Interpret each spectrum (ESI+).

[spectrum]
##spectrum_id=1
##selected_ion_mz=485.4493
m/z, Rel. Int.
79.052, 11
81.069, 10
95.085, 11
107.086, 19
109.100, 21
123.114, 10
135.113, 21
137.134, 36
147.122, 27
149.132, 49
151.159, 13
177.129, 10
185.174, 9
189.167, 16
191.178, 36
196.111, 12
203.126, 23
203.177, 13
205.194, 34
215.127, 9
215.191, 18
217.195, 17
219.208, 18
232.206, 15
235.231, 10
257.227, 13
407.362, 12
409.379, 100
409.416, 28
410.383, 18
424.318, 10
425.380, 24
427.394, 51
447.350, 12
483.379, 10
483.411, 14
Best ion formula, uncertain: C32H57N2O+. Another ion of the same compound would help confirm this. RT 15.9 min.

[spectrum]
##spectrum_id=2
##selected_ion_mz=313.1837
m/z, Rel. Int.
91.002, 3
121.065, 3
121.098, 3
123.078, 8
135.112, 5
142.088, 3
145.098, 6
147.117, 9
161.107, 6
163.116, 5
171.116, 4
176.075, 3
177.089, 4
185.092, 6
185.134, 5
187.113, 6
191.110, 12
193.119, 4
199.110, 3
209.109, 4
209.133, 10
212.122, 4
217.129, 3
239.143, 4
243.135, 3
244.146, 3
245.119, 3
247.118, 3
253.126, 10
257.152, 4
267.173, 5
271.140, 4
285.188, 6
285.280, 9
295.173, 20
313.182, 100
Losses from the precursor: CO to 285.188, C5H8 to 245.119. Best ion formula, uncertain: C20H25O3+. A better scan would help confirm this. RT 16.1 min.

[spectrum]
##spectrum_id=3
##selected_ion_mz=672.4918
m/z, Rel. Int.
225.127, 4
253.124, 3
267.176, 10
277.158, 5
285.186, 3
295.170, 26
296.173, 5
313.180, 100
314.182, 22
Candidate ion formulas, none certain: C37H71NO7P+ (score 0.17, explains 97%). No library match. RT 16.2 min.

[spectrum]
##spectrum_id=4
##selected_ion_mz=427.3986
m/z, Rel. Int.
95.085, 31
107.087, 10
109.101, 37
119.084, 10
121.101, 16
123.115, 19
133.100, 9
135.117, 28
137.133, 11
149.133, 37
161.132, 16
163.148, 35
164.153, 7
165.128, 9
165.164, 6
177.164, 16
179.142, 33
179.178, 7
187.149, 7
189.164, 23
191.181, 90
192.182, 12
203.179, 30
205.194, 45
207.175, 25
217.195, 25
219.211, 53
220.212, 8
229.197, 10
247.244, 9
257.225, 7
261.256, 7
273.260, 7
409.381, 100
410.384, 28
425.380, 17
Best ion formula, uncertain: C30H51O+. A better scan would help confirm this. RT 15.9 min.
Candidates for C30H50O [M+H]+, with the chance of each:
  0.11 Shionone, CC(C)=CCCC1(C)CCC2(C)C3CCC4(C)C(C)C(=O)CCC4C3(C)CCC2(C)C1
  0.08 Friedelin, CC1C(=O)CCC2C1(C)CCC1C2(C)CCC2(C)C3CC(C)(C)CCC3(C)CCC12C
  0.03 CC1CC2C(C)(CCC3(C)C4CC(C)(C)CCC4(C)CCC23C)C2CCC(=O)C(C)C12
  0.03 lanosterol, CC(C)=CCCC(C)C1CCC2(C)C3=C(CCC12C)C1(C)CCC(O)C(C)(C)C1CC3
  0.75 none of these

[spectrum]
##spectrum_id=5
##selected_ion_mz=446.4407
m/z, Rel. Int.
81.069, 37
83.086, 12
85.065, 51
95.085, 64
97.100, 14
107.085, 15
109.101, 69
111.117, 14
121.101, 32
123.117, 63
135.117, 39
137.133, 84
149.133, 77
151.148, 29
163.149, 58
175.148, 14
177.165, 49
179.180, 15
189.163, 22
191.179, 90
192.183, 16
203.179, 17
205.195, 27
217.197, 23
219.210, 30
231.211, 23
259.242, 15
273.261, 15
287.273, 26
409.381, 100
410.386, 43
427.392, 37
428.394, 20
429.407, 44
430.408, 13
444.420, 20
Best ion formula, uncertain: C30H56NO+. A better scan would help confirm this. RT 16.4 min.

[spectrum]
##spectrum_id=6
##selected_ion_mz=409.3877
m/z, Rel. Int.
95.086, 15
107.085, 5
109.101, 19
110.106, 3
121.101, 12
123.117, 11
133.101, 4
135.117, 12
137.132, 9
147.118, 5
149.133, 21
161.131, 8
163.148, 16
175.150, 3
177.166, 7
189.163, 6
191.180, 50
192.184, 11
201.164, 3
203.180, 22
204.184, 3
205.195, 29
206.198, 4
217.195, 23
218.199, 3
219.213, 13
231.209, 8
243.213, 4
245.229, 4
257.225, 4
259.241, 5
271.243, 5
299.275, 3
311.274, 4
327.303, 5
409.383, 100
The ion at 205.195 would be the monomer if this is a proton-bound dimer. By mass alone: 163.148 C12H19+, 149.133 C11H17+, 123.117 C9H15+. Formula: undetermined. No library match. RT 16.1 min.

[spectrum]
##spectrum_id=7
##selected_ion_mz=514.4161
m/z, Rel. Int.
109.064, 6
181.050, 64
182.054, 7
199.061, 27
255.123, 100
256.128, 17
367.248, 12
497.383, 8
Best ion formula, uncertain: C29H56NO6+. A better scan would help confirm this. RT 15.2 min.

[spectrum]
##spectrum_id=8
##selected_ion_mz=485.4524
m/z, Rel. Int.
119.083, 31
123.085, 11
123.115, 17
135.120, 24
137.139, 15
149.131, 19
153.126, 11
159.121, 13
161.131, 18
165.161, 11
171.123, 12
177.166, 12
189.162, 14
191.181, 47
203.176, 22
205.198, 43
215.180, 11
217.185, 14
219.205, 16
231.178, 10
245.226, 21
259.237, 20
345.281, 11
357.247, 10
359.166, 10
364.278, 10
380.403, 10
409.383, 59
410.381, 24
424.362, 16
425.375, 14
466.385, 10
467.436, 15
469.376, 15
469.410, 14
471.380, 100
Best ion formula, uncertain: C32H57N2O+. Another ion of the same compound would help confirm this. Much of the strong signal is not assigned to this ion. RT 15.5 min.

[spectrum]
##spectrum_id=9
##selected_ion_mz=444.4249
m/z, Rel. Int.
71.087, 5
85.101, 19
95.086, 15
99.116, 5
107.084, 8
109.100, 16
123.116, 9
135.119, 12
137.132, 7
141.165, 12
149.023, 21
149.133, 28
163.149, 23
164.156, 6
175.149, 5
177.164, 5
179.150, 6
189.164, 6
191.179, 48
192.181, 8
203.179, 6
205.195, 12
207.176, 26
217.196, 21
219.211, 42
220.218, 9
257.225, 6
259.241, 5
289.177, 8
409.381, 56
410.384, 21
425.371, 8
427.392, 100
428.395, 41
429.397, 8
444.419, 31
C30H54NO+; most likely C30H50O as [M+NH4]+. No structure assigned. A better scan would help confirm this. RT 15.8 min.

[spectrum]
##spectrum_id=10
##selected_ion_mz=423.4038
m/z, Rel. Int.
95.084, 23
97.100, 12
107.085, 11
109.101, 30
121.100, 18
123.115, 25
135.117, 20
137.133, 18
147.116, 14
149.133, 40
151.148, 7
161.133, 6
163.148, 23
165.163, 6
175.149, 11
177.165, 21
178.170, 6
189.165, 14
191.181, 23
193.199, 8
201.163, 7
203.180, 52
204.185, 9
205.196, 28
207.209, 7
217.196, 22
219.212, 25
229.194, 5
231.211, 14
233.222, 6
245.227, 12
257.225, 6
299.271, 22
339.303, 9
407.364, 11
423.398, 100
Main product ions: 203.180 C15H23+, 149.133 C11H17+. Best ion formula, uncertain: C31H51+. RT 15.8 min.

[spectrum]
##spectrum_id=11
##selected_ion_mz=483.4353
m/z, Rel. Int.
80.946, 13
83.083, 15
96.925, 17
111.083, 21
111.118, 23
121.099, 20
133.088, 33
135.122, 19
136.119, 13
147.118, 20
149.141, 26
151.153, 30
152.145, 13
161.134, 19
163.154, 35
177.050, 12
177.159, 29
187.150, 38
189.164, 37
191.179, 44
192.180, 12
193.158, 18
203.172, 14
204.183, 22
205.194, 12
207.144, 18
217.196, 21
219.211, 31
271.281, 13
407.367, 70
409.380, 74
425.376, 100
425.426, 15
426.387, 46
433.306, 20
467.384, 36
By mass alone: 163.154 C6H19N4O+, 149.141 C5H17N4O+, 111.118 C8H15+. Formula: undetermined. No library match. RT 16.5 min.

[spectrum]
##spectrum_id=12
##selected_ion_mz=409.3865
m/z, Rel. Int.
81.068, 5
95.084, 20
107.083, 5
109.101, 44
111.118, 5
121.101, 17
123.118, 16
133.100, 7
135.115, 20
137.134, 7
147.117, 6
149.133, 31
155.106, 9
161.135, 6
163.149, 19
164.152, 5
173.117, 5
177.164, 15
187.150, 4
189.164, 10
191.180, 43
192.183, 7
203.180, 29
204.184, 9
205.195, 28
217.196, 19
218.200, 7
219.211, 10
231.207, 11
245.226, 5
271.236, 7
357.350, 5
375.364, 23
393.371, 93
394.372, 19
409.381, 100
Assigned ions: 205.195 C15H25+, 203.180 C15H23+, 191.180 C14H23+, 149.133 C11H17+, 135.115 C10H15+, 109.101 C8H13+. Ion formula C30H49+; adduct and structure open. RT 15.1 min.

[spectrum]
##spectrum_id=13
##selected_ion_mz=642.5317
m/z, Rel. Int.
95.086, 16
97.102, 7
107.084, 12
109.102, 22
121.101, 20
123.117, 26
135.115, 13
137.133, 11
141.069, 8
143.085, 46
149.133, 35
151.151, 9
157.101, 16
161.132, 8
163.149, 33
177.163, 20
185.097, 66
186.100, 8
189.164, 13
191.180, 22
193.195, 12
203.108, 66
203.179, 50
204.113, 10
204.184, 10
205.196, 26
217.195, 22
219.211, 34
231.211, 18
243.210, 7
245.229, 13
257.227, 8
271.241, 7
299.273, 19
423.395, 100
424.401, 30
Best ion formula, uncertain: C37H72NO7+. A better scan would help confirm this. RT 16.2 min.

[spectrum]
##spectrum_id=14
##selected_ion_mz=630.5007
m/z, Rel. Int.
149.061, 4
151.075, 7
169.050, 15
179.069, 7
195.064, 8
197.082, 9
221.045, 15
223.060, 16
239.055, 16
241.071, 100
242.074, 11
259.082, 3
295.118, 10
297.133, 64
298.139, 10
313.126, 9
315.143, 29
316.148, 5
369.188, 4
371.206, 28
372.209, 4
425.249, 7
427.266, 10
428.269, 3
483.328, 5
Best ion formula, uncertain: C35H68NO8+. A better scan would help confirm this. RT 16.4 min.

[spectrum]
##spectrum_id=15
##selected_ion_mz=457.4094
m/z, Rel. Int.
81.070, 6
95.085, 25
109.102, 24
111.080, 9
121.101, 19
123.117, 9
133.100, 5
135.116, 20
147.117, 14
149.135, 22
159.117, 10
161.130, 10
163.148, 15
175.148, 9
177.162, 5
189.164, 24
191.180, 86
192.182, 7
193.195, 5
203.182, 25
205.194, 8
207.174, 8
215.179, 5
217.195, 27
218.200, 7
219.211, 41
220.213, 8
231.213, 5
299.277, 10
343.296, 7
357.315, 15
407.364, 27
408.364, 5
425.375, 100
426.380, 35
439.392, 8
By mass alone: 123.117 C9H15+, 109.102 C8H13+. Candidate ion formulas, none certain: C25H53N4O3+ (score 0.13, explains 87%). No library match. RT 15.3 min.

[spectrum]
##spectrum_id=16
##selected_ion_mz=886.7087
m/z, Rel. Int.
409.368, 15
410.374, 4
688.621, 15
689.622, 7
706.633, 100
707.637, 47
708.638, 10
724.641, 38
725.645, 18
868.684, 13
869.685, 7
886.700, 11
Tentatively the lipid HexCer 44:2;O5 (C50H95NO11, [M+H]+). A better scan would help confirm this. RT 16.1 min.

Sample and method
Organism: Euphorbia abdelkuri
Acquired on: Maxis II q-TOF
Preparation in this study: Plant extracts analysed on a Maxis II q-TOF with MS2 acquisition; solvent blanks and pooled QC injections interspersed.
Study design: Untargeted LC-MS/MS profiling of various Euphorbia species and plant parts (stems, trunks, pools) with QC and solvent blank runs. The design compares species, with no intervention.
Dataset: Various plant parts
